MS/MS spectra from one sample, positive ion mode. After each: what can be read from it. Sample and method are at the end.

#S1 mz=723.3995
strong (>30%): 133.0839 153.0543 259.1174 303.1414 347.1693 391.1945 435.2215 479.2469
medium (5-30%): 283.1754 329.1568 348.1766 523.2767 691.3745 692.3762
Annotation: Mass differences fit CH4O to 691.3745. Eluted at 2.9 min.

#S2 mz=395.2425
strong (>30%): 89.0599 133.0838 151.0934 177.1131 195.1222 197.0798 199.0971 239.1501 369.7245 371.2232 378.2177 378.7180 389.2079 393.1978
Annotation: Mass differences fit NH3 to 378.2177. Fragments with one fitting formula: 89.0599 C4H9O2+. Possible markers: 89.0599 (polyethylene glycol unit). Eluted at 2.8 min.

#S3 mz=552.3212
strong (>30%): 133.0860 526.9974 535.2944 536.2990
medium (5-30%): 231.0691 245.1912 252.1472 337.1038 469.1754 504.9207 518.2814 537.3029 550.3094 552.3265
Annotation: Mass differences fit NH3 to 535.2944. Eluted at 2.4 min.

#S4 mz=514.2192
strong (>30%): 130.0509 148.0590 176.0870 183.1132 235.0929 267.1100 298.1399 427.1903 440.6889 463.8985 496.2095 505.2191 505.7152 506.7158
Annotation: Mass differences fit H2O to 496.2095. Tentative formulas, best first: C23H36N3O8S+ (score 0.19, explains 75%). Eluted at 2.0 min.

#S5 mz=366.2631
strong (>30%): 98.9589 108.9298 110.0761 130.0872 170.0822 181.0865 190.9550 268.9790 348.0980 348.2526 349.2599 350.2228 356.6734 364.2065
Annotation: Best ion formula, uncertain: C21H36NO4+. Some main peaks are unassigned, so the spectrum may be mixed. Eluted at 5.3 min.

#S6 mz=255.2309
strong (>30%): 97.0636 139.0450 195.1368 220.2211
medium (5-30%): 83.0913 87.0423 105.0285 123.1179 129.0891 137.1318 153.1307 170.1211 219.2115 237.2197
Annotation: Best ion formula, uncertain: C16H31O2+. Some main peaks are unassigned, so the spectrum may be mixed. Eluted at 4.6 min.

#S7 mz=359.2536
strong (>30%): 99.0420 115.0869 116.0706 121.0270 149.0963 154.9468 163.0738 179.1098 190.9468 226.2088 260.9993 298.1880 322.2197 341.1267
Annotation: Fragments with one fitting formula: 116.0706 C5H10NO2+, 115.0869 C5H11N2O+. Eluted at 5.5 min.

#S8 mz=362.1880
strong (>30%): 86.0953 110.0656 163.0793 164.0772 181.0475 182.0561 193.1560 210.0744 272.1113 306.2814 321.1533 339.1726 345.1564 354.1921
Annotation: Fragments with one fitting formula: 86.0953 C5H12N+. Possible markers: 86.0953 (leucine or isoleucine immonium). Eluted at 2.1 min.

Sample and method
Source: Homo sapiens
MS platform: maXis
Material: skin swab, Face
Clinical group: healthy
Method: C18 positive ESI, maXis Q-TOF
Treatment: personal products resumed
Time: week 9
Title: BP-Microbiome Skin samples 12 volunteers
